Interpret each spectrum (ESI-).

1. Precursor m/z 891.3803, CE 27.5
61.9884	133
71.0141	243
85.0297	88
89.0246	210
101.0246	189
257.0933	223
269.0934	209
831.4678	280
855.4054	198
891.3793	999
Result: Neutral losses: HCl to 855.4054. Small ions: 101.0246 C4H5O3-, 89.0246 C3H5O3-, 85.0297 C4H5O2-, 71.0141 C3H3O2-.

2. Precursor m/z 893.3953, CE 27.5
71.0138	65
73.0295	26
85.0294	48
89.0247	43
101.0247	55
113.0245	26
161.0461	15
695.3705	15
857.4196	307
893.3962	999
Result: Neutral losses: HCl to 857.4196. Small ions: 113.0245 C5H5O3-, 101.0247 C4H5O3-, 89.0247 C3H5O3-, 85.0294 C4H5O2-, 73.0295 C3H5O2-, 71.0138 C3H3O2-.

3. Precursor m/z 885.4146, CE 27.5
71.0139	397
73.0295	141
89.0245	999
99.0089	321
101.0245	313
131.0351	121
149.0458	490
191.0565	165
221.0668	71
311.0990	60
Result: Best ion formula, uncertain: C43H65O19-.
Annotated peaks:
311.0990 C11H19O10-
221.0668 C8H13O7-
191.0565 C7H11O6-
149.0458 C5H9O5-
131.0351 C5H7O4-
101.0245 C4H5O3-
99.0089 C4H3O3-
89.0245 C3H5O3-
73.0295 C3H5O2-
71.0139 C3H3O2-

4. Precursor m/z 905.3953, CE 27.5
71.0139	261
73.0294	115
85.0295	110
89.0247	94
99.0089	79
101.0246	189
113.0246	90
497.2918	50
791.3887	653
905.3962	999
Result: Small ions: 113.0246 C5H5O3-, 101.0246 C4H5O3-, 99.0089 C4H3O3-, 89.0247 C3H5O3-, 85.0295 C4H5O2-, 73.0294 C3H5O2-, 71.0139 C3H3O2-.

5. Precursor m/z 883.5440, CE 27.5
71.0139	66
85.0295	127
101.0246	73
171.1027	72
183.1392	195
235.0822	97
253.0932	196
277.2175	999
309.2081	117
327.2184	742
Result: Small ions: 171.1027 C9H15O3-, 101.0246 C4H5O3-, 85.0295 C4H5O2-, 71.0139 C3H3O2-.

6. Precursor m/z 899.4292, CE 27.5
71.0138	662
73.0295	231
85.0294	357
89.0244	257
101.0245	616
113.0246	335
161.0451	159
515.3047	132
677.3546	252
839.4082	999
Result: [M+CH3COO]- of C42H64O17; probably COC1CC(OC2CCC3(C)C(CCC45CCC(C6=CC(=O)OC6)C(C)(CCC43)C5=O)C2)OC(C)C1OC1OC(COC2OC(CO)C(O)C(O)C2O)C(O)C(O)C1O or a near isomer.
Annotated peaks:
839.4082 C42H63O17- (C2H4O2 lost)
677.3546 C36H53O12-
161.0451 C6H9O5-
113.0246 C5H5O3-
101.0245 C4H5O3-
89.0244 C3H5O3-
85.0294 C4H5O2-
73.0295 C3H5O2-
71.0138 C3H3O2-

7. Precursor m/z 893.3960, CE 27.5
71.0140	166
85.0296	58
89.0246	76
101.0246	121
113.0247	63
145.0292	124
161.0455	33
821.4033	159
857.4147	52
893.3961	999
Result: Small ions: 161.0455 C6H9O5-, 113.0247 C5H5O3-, 101.0246 C4H5O3-, 89.0246 C3H5O3-, 85.0296 C4H5O2-, 71.0140 C3H3O2-.

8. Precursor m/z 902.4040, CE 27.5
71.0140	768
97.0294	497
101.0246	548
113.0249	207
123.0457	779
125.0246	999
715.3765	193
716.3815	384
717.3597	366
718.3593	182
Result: Small ions: 125.0246 C6H5O3-, 123.0457 C7H7O2-, 113.0249 C5H5O3-, 101.0246 C4H5O3-, 97.0294 C5H5O2-, 71.0140 C3H3O2-.

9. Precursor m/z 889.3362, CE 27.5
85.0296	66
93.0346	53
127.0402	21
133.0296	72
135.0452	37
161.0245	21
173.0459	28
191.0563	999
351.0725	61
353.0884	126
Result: Small ions: 93.0346 C6H5O-, 85.0296 C4H5O2-.

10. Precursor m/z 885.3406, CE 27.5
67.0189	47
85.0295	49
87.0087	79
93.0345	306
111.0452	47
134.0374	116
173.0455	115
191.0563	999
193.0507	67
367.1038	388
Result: Small ions: 173.0455 C7H9O5-, 93.0345 C6H5O-, 87.0087 C3H3O3-.

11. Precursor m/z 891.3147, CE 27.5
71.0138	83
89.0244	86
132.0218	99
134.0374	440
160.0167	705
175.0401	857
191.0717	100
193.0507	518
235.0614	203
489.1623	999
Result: Small ions: 89.0244 C3H5O3-, 71.0138 C3H3O2-.

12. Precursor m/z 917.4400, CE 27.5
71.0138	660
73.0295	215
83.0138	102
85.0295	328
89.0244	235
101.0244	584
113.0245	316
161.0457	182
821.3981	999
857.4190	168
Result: [M+CH3COO]- of C42H66O18; probably COC1CC(OC2CCC3(C)C(CCC4C3CCC3(C)C(C5=CC(=O)OC5)C(O)CC43O)C2)OC(C)C1OC1OC(COC2OC(CO)C(O)C(O)C2O)C(O)C(O)C1O or a near isomer.
Annotated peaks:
857.4190 C42H65O18- (C2H4O2 lost)
821.3981 C42H61O16- (C2H8O4 lost)
161.0457 C6H9O5-
113.0245 C5H5O3-
101.0244 C4H5O3-
89.0244 C3H5O3-
85.0295 C4H5O2-
83.0138 C4H3O2-
73.0295 C3H5O2-
71.0138 C3H3O2-

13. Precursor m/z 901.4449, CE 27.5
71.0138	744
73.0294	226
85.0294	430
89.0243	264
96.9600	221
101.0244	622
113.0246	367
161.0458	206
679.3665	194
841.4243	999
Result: Best ion formula, uncertain: C44H69O19-.
Annotated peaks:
841.4243 C42H65O17- (C2H4O2 lost)
161.0458 C6H9O5-
113.0246 C5H5O3-
101.0244 C4H5O3-
89.0243 C3H5O3-
85.0294 C4H5O2-
73.0294 C3H5O2-
71.0138 C3H3O2-

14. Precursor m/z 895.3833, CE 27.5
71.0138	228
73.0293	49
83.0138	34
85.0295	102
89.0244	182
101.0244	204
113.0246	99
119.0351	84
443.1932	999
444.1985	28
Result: Small ions: 119.0351 C4H7O4-, 113.0246 C5H5O3-, 101.0244 C4H5O3-, 89.0244 C3H5O3-, 85.0295 C4H5O2-, 71.0138 C3H3O2-.

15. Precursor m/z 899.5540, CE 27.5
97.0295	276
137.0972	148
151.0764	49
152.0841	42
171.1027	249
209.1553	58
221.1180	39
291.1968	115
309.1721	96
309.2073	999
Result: Small ions: 171.1027 C9H15O3-, 137.0972 C9H13O-, 97.0295 C5H5O2-.

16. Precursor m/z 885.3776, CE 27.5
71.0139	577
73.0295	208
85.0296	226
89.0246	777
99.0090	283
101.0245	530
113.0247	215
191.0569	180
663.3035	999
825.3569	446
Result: Neutral losses: C2H4O2 to 825.3569. Small ions: 113.0247 C5H5O3-, 101.0245 C4H5O3-, 99.0090 C4H3O3-, 89.0246 C3H5O3-, 85.0296 C4H5O2-, 73.0295 C3H5O2-, 71.0139 C3H3O2-.

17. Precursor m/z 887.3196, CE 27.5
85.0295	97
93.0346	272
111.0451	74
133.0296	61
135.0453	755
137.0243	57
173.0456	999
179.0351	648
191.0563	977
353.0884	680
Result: Best ion formula, uncertain: C40H55O22-.
Annotated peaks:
353.0884 C16H17O9-
191.0563 C7H11O6-
179.0351 C9H7O4-
173.0456 C7H9O5-
137.0243 C7H5O3-
135.0453 C8H7O2-
133.0296 C8H5O2-
111.0451 C6H7O2-
93.0346 C6H5O-
85.0295 C4H5O2-

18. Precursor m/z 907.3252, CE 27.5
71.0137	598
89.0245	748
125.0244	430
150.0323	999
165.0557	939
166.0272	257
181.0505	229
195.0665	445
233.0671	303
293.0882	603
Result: Small ions: 125.0244 C6H5O3-, 89.0245 C3H5O3-, 71.0137 C3H3O2-.

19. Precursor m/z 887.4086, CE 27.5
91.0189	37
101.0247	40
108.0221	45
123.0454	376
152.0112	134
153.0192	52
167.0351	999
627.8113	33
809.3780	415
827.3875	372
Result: Neutral losses: C2H4O2 to 827.3875. Small ions: 123.0454 C7H7O2-.

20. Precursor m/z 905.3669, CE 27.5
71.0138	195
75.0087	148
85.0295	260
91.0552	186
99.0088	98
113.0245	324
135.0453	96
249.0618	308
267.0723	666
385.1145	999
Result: Small ions: 113.0245 C5H5O3-, 99.0088 C4H3O3-, 91.0552 C7H7-, 85.0295 C4H5O2-, 75.0087 C2H3O3-, 71.0138 C3H3O2-.

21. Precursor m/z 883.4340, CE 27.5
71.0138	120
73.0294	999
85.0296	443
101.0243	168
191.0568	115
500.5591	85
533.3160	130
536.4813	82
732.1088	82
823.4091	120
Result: Best ion formula, uncertain: C44H67O18-.
Annotated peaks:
191.0568 C7H11O6-
101.0243 C4H5O3-
85.0296 C4H5O2-
73.0294 C3H5O2-
71.0138 C3H3O2-

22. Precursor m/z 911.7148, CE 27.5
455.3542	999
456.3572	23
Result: Best ion formula, uncertain: C60H95O6-. Class: Prenol lipids.
Annotated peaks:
455.3542 C30H47O3-

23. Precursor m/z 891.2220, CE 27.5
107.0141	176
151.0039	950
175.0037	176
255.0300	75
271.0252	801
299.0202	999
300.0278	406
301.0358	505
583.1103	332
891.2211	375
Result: Best ion formula, uncertain: C40H43O23-.
Annotated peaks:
891.2211 C40H43O23- precursor
583.1103 C28H23O14-
301.0358 C15H9O7-
300.0278 C15H8O7-•

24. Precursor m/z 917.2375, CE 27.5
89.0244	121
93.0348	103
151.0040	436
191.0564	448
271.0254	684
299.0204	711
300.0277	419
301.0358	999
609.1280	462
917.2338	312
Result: Likely formula C42H46O23 ([M-H]-, ion C42H45O23-). Class: Flavonoids.
Annotated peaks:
917.2338 C42H45O23- precursor
301.0358 C15H9O7-
300.0277 C15H8O7-•
191.0564 C7H11O6-
93.0348 C6H5O-
89.0244 C3H5O3-
Chance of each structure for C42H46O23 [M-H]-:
Camelliquercetiside B, CC1OC(OCC2OC(Oc3c(-c4ccc(O)c(O)c4)oc4cc(O)cc(O)c4c3=O)C(OC(=O)C=Cc3ccc(O)cc3)C(O)C2O)C(O)C(OC2OC(CO)C(O)C(O)C2O)C1O 0.14
CC1OC(OCC2OC(Oc3c(-c4ccc(O)c(O)c4)oc4cc(O)cc(O)c4c3=O)C(O)C(OC(=O)C=Cc3ccc(O)cc3)C2O)C(O)C(OC2OC(CO)C(O)C(O)C2O)C1O 0.04
other 0.82

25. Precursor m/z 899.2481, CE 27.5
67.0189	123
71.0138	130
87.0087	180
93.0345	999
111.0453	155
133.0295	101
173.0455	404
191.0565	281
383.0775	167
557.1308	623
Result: Small ions: 173.0455 C7H9O5-, 111.0453 C6H7O2-, 93.0345 C6H5O-, 87.0087 C3H3O3-, 71.0138 C3H3O2-, 67.0189 C4H3O-.

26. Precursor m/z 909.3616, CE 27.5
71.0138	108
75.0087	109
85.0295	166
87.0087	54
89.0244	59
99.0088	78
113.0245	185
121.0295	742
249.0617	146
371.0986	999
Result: Small ions: 113.0245 C5H5O3-, 99.0088 C4H3O3-, 89.0244 C3H5O3-, 87.0087 C3H3O3-, 85.0295 C4H5O2-, 75.0087 C2H3O3-, 71.0138 C3H3O2-.

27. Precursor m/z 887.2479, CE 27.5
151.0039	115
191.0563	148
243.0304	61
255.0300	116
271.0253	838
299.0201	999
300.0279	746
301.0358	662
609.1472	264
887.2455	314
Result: Best ion formula, uncertain: C38H47O24-.
Annotated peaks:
887.2455 C38H47O24- precursor
609.1472 C27H29O16-
301.0358 C15H9O7-
300.0279 C15H8O7-•
243.0304 C13H7O5-
191.0563 C7H11O6-

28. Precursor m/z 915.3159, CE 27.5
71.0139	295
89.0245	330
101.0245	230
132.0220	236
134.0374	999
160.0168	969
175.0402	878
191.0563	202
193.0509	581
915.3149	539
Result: Small ions: 101.0245 C4H5O3-, 89.0245 C3H5O3-, 71.0139 C3H3O2-.

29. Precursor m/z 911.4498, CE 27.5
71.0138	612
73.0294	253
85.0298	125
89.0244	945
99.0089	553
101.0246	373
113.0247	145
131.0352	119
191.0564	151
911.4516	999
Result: Small ions: 131.0352 C5H7O4-, 113.0247 C5H5O3-, 101.0246 C4H5O3-, 99.0089 C4H3O3-, 89.0244 C3H5O3-, 85.0298 C4H5O2-, 73.0294 C3H5O2-, 71.0138 C3H3O2-.

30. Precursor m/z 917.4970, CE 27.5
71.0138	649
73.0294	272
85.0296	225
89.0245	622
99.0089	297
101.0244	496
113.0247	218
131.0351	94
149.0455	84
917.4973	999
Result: Small ions: 149.0455 C5H9O5-, 131.0351 C5H7O4-, 113.0247 C5H5O3-, 101.0244 C4H5O3-, 99.0089 C4H3O3-, 89.0245 C3H5O3-, 85.0296 C4H5O2-, 73.0294 C3H5O2-, 71.0138 C3H3O2-.

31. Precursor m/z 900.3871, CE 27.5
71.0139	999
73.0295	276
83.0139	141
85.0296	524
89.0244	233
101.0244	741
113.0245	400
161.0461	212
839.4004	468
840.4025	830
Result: Small ions: 161.0461 C6H9O5-, 113.0245 C5H5O3-, 101.0244 C4H5O3-, 89.0244 C3H5O3-, 85.0296 C4H5O2-, 83.0139 C4H3O2-, 73.0295 C3H5O2-, 71.0139 C3H3O2-.

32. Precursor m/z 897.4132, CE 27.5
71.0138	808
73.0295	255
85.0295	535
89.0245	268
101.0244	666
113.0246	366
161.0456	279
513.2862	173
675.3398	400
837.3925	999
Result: [M+CH3COO]- of C42H62O17; probably Dehydroadynerigenin beta-neritrioside, COC1CC(OC2CCC3(C)C(CCC45OC46CC=C(C4=CC(=O)OC4)C6(C)CCC35)C2)OC(C)C1OC1OC(COC2OC(CO)C(O)C(O)C2O)C(O)C(O)C1O or a near isomer.
Annotated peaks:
837.3925 C42H61O17- (C2H4O2 lost)
675.3398 C36H51O12-
513.2862 C30H41O7-
161.0456 C6H9O5-
113.0246 C5H5O3-
101.0244 C4H5O3-
89.0245 C3H5O3-
85.0295 C4H5O2-
73.0295 C3H5O2-
71.0138 C3H3O2-
Chance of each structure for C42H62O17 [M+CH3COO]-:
Dehydroadynerigenin beta-neritrioside, COC1CC(OC2CCC3(C)C(CCC45OC46CC=C(C4=CC(=O)OC4)C6(C)CCC35)C2)OC(C)C1OC1OC(COC2OC(CO)C(O)C(O)C2O)C(O)C(O)C1O 0.44
other 0.56

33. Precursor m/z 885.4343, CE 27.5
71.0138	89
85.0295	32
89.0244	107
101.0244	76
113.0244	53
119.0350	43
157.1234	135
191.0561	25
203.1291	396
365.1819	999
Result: Small ions: 157.1234 C9H17O2-, 113.0244 C5H5O3-, 101.0244 C4H5O3-, 89.0244 C3H5O3-, 71.0138 C3H3O2-.

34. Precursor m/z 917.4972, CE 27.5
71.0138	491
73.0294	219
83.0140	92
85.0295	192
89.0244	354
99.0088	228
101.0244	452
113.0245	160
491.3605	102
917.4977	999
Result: Small ions: 113.0245 C5H5O3-, 101.0244 C4H5O3-, 99.0088 C4H3O3-, 89.0244 C3H5O3-, 85.0295 C4H5O2-, 83.0140 C4H3O2-, 73.0294 C3H5O2-, 71.0138 C3H3O2-.

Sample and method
Source given for the study: Crataegus pinnatifida
Acquired on: Q Exactive
Dataset: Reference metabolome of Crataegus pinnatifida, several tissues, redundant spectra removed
